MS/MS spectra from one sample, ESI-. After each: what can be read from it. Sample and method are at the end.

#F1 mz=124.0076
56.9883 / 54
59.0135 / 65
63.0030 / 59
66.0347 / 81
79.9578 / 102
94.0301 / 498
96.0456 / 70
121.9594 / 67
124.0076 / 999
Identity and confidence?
Ion formula C2H6NO3S-; adduct and structure open. The spectrum may be mixed. RT 9.7 min. Collision energy 40.

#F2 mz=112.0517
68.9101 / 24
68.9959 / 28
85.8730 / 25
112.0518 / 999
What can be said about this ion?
Ion formula C4H6N3O-; adduct and structure open. RT 9.8 min. Collision energy 40.

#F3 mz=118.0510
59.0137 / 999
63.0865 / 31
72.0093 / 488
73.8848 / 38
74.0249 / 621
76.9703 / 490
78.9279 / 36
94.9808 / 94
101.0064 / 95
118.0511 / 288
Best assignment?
C4H8NO3-; most likely C4H9NO3 as [M-H]-. No structure assigned. Confidence 0.89. RT 9.8 min. Collision energy 40.
Structure candidates for C4H9NO3 [M-H]-, most likely first: 0.26 threonine, CC(O)C(N)C(=O)O; 0.09 N-hydroxy-N-(2-hydroxyethyl)acetamide, CC(=O)N(O)CCO; 0.08 .gamma.-Amino-.beta.-hydroxybutyric acid, NCC(O)CC(=O)O; 0.08 N-ethoxy-N-hydroxyacetamide, CCON(O)C(C)=O; 0.05 N-hydroxy-N-(1-hydroxyethyl)acetamide, CC(=O)N(O)C(C)O; 0.44 something else
Fragment ions: 59.0137: C2H3O2-; 72.0093: C2H2NO2-; 74.0249: C2H4NO2-; 118.0511: C4H8NO3- (precursor)

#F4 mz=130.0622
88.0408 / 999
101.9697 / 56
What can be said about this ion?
C4H8N3O2-; most likely C4H9N3O2 as [M-H]-. No structure assigned. This scan alone may not settle the call. Confidence 0.80. RT 10.0 min. Collision energy 40.
Structure candidates for C4H9N3O2 [M-H]-, most likely first: 0.32 Creatine, CN(CC(=O)O)C(=N)N; 0.05 3-Guanidinopropionic acid, NC(N)=NCCC(=O)O; 0.04 2-carbamimidamidopropanoic acid, CC(NC(=N)N)C(=O)O; 0.59 something else
Fragment ions: 88.0408: C3H6NO2-

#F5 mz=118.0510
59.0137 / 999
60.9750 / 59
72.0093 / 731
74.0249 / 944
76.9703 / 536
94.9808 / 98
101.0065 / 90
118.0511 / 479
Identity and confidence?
[M-H]- of C4H9NO3, probably threonine, CC(O)C(N)C(=O)O. Confidence 0.71. RT 10.2 min. Collision energy 40.
Structure candidates for C4H9NO3 [M-H]-, most likely first: 0.71 threonine, CC(O)C(N)C(=O)O; 0.16 2,3-dihydroxybutanamide, CC(O)C(O)C(N)=O; 0.13 something else
Fragment ions: 59.0137: C2H3O2- acetate or sugar cross-ring ion; 72.0093: C2H2NO2-; 74.0249: C2H4NO2- glycinate; 118.0511: C4H8NO3- (precursor)

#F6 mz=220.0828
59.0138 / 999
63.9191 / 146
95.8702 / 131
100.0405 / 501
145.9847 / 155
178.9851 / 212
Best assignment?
C8H14NO6-; most likely C8H15NO6 as [M-H]-. No structure assigned. Confidence 0.82. RT 10.3 min. Collision energy 40.
Structure candidates for C8H15NO6 [M-H]-, most likely first: 0.16 N-Acetyl-D-Mannosamine, CC(=O)NC(C=O)C(O)C(O)C(O)CO; 0.12 N-acetylglucosamine, CC(=O)NC1C(O)OC(CO)C(O)C1O; 0.72 something else
Fragment ions: 59.0138: C2H3O2-; 100.0405: C4H6NO2-

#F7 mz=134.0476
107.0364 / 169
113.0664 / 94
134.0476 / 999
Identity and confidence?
C5H4N5-; most likely C5H5N5 as [M-H]-. No structure assigned. This scan alone may not settle the call. Confidence 0.85. RT 10.4 min. Collision energy 40.
Structure candidates for C5H5N5 [M-H]-, most likely first: 0.39 Adenine, Nc1nc[nH]c2ncnc1-2; 0.04 1H-Pyrazolo[3,4-d]pyrimidin-4-amine, Nc1ncnc2[nH]ncc12; 0.57 something else
Fragment ions: 107.0364: C4H3N4-; 134.0476: C5H4N5- (precursor)

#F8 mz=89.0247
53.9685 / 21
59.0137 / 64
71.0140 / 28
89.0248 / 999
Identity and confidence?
C3H5O3-; most likely C3H6O3 as [M-H]-. No structure assigned. Confidence 0.84. RT 10.6 min. Collision energy 40.
Structure candidates for C3H6O3 [M-H]-, most likely first: 0.28 cyclopropane-1,1,2-triol, OC1CC1(O)O; 0.11 Dihydroxyacetone, O=C(CO)CO; 0.08 3-(hydroxymethyl)oxiran-2-ol, OCC1OC1O; 0.53 something else
Fragment ions: 59.0137: C2H3O2-; 71.0140: C3H3O2-; 89.0248: C3H5O3- (precursor)

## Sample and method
Organism: Mus musculus
Mass spectrometer: Thermo Q Exactive Plus Orbitrap
Study design: Bone marrow-derived macrophages from wild-type and ApoE-knockout mice were profiled by HILIC LC-MS metabolomics to test how ApoE affects mitochondrial and central carbon metabolism. Wild-type cells were also stimulated with IL-4.
Sample metadata: treatment: untreated; genotype: ApoE knockout; material: bone marrow-derived macrophages; chromatography: HILIC; XBridge Amide (100 x 4.6mm, 3.5um)
Project: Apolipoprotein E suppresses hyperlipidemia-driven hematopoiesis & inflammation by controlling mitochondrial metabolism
